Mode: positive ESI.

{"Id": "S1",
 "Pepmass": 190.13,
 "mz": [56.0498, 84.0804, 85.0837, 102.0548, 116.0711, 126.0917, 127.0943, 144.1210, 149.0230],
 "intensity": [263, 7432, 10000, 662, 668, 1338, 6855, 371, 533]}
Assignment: Fragments with one fitting formula: 116.0711 C5H10NO2+, 84.0804 C5H10N+. Possible markers: 84.0804 (lysine or pipecolate immonium). No formula scored well. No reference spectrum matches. RT 645 s.

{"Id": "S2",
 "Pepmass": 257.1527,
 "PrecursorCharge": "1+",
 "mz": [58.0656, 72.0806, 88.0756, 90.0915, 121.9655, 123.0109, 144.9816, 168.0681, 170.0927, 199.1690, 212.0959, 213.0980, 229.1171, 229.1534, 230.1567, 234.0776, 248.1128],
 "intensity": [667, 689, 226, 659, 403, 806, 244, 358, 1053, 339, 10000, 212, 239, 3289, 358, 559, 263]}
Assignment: Fragments with one fitting formula: 90.0915 C4H12NO+, 72.0806 C4H10N+, 58.0656 C3H8N+. No formula scored well. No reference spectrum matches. RT 657 s.

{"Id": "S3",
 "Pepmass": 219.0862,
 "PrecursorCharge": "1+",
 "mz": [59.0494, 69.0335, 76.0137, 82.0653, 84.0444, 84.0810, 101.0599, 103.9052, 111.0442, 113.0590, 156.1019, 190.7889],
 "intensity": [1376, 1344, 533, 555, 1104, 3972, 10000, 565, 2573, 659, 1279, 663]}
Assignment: Fragments with one fitting formula: 156.1019 C8H14NO2+, 111.0442 C6H7O2+, 101.0599 C5H9O2+, 84.0810 C5H10N+, 84.0444 C4H6NO+, 82.0653 C5H8N+, 69.0335 C4H5O+, 59.0494 C3H7O+. Possible markers: 84.0810 (lysine or pipecolate immonium). No formula scored well. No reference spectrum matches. RT 658 s.

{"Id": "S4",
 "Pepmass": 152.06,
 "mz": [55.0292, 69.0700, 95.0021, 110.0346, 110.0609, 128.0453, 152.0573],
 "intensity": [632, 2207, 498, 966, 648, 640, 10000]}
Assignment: No formula scored well. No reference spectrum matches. RT 666 s.

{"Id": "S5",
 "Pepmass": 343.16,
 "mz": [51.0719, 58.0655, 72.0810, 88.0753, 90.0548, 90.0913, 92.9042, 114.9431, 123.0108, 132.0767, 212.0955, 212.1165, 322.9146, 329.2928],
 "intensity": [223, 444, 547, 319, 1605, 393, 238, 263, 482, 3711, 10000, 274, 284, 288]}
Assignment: Fragments with one fitting formula: 90.0548 C3H8NO2+, 72.0810 C4H10N+. No formula scored well. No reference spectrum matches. RT 724 s.

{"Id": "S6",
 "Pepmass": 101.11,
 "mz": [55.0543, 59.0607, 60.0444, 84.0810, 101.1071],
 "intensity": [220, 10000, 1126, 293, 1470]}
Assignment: No formula scored well. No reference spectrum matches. RT 755 s.

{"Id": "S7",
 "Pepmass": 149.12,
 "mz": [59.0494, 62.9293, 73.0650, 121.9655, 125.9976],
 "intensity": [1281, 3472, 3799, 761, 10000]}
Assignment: No formula scored well. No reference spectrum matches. RT 758 s.

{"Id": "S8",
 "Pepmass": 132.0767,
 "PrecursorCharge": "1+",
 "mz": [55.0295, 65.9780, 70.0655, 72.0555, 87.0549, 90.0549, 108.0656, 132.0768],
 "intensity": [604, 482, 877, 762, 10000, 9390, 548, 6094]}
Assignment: Fragments with one fitting formula: 90.0549 C3H8NO2+, 87.0549 C3H7N2O+, 72.0555 C2H6N3+, 55.0295 C2H3N2+. No formula scored well. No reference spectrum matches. RT 772 s.

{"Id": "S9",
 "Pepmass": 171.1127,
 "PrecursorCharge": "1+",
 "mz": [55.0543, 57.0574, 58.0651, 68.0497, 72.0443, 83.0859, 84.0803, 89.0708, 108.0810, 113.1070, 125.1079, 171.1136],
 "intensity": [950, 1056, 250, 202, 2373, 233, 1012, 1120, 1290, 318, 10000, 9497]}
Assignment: Fragments with one fitting formula: 108.0810 C7H10N+, 89.0708 C3H9N2O+, 72.0443 C3H6NO+, 55.0543 C4H7+. No formula scored well. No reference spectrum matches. RT 783 s.

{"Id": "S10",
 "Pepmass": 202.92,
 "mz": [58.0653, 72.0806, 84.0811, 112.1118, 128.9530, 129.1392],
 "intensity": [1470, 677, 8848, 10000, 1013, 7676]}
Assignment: No formula scored well. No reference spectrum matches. RT 798 s.

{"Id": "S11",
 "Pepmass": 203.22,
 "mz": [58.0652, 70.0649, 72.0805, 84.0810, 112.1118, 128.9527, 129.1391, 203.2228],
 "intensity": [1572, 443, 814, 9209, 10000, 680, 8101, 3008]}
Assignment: No formula scored well. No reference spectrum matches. RT 802 s.

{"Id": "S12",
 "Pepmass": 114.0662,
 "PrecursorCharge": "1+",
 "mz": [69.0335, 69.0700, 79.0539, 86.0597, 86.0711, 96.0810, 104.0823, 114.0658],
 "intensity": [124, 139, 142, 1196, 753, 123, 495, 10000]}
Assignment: Fragments with one fitting formula: 86.0711 C3H8N3+, 86.0597 C4H8NO+, 69.0700 C5H9+, 69.0335 C4H5O+. No formula scored well. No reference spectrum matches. RT 911 s.

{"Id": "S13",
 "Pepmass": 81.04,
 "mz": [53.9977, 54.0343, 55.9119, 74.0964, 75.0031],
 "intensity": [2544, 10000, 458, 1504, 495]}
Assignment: No formula scored well. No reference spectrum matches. RT 931 s.

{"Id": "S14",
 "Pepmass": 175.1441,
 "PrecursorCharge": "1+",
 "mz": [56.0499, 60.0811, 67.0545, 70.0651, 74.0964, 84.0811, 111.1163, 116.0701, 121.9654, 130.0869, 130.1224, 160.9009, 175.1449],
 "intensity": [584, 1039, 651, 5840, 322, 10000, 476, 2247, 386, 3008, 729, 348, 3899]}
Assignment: Fragments with one fitting formula: 130.1224 C7H16NO+, 84.0811 C5H10N+, 70.0651 C4H8N+, 67.0545 C5H7+, 60.0811 C3H10N+, 56.0499 C3H6N+. Possible markers: 84.0811 (lysine or pipecolate immonium), 70.0651 (proline immonium). No formula scored well. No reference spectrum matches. RT 946 s.

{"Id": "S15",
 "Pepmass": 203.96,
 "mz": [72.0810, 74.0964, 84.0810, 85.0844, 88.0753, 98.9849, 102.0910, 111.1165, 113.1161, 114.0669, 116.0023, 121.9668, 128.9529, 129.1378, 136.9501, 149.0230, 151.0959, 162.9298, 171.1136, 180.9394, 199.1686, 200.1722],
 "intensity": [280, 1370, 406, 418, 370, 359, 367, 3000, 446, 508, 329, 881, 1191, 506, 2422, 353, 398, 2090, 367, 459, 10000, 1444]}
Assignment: No formula scored well. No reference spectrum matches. RT 1066 s.

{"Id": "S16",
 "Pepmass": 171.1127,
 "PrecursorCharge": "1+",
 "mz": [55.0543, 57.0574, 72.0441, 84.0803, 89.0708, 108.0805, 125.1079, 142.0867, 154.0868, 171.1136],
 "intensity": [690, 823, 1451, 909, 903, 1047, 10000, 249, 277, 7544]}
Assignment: Fragments with one fitting formula: 108.0805 C7H10N+, 89.0708 C3H9N2O+, 72.0441 C3H6NO+, 55.0543 C4H7+. No formula scored well. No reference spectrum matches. RT 1298 s.

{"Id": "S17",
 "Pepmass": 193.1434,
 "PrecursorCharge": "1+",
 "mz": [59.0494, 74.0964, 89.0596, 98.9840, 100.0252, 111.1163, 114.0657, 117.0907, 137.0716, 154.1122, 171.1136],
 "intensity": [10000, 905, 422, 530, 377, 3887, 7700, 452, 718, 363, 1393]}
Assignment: Fragments with one fitting formula: 74.0964 C4H12N+, 59.0494 C3H7O+. No formula scored well. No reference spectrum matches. RT 1346 s.

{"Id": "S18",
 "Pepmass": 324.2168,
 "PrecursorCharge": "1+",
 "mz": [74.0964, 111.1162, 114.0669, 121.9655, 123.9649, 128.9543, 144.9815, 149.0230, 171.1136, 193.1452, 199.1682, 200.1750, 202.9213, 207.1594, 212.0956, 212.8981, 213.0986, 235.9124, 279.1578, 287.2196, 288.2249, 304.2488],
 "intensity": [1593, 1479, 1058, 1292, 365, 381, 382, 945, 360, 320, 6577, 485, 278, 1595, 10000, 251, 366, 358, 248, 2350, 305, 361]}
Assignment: Fragments with one fitting formula: 74.0964 C4H12N+. No formula scored well. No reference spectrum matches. RT 1371 s.

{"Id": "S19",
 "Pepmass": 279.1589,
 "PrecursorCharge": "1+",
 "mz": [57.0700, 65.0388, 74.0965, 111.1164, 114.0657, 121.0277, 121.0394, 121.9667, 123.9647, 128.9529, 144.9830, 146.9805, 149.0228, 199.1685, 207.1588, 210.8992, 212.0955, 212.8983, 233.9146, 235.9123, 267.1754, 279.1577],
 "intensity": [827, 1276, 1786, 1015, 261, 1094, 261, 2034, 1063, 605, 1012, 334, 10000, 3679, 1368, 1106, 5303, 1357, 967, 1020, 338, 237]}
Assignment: Fragments with one fitting formula: 111.1164 C8H15+, 74.0965 C4H12N+, 65.0388 C5H5+, 57.0700 C4H9+. No formula scored well. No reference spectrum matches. RT 1395 s.

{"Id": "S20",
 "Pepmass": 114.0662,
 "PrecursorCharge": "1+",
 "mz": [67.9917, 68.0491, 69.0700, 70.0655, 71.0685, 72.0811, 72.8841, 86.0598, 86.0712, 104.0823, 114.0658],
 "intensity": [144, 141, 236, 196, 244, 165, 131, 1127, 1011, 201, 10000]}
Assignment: Fragments with one fitting formula: 86.0712 C3H8N3+, 86.0598 C4H8NO+, 70.0655 C4H8N+, 69.0700 C5H9+, 68.0491 C4H6N+. Possible markers: 70.0655 (proline immonium). No formula scored well. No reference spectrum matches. RT 1403 s.

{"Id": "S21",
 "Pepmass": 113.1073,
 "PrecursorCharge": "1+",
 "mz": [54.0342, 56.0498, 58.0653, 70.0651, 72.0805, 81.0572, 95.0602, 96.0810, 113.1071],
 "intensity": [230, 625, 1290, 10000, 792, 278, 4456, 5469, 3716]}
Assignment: Fragments with one fitting formula: 96.0810 C6H10N+, 72.0805 C4H10N+, 70.0651 C4H8N+, 58.0653 C3H8N+, 56.0498 C3H6N+. Possible markers: 70.0651 (proline immonium). No formula scored well. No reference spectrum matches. RT 1440 s.

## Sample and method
Species: Homo sapiens
MS platform: Q Exactive
Study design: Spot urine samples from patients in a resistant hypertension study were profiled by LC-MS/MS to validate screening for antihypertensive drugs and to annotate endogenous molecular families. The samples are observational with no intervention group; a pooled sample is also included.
Run details: method: pHILIC, Q Exactive, positive mode MS/MS; smoking: NonSmoker; material: urine; extract: chloroform/methanol/water (1:3:1); clinical group: resistant hypertension patients
Dataset: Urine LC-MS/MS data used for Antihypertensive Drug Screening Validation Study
